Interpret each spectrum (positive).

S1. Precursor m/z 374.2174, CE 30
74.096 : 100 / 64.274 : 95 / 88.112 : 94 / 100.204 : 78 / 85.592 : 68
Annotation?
Best ion formula, uncertain: C18H32NO7+. This scan alone may not settle the call. Much of the strong signal is not assigned to this ion. The spectrum may be mixed. Retention 13.7 min.

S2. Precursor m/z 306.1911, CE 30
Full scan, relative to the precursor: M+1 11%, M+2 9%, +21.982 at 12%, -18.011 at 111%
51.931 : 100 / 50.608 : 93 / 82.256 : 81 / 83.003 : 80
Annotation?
Best ion formula, uncertain: C14H28NO6+. This scan alone may not settle the call. Much of the strong signal is not assigned to this ion. Retention 13.7 min.

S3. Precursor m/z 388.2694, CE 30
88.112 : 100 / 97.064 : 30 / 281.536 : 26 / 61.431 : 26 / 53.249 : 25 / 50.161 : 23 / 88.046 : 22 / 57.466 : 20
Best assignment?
Best ion formula, uncertain: C20H38NO6+. This ion alone may not settle the call. Much of the strong signal is not assigned to this ion. The spectrum may be mixed. Retention 13.7 min.

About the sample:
MS platform: Thermo Orbitrap ID-X Tribrid
Run type: pooled QC
Method: positive mode lipidomics, C18
Sample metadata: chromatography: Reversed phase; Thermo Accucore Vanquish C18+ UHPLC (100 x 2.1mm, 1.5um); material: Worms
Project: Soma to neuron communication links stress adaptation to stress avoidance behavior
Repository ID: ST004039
